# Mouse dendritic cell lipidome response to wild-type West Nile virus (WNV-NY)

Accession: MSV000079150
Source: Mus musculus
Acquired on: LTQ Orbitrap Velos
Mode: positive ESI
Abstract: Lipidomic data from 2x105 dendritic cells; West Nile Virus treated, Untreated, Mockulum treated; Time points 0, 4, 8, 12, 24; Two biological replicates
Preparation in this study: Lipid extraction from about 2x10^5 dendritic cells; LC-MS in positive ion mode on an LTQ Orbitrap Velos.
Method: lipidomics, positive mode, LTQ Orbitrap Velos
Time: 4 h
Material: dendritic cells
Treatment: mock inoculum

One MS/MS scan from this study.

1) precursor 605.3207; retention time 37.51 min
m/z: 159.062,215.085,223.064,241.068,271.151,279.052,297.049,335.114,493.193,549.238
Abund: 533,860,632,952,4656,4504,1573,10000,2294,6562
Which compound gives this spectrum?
The ion is C33H51O6P2+. This scan alone may not settle the call. Some main peaks are unassigned, so the spectrum may be mixed.
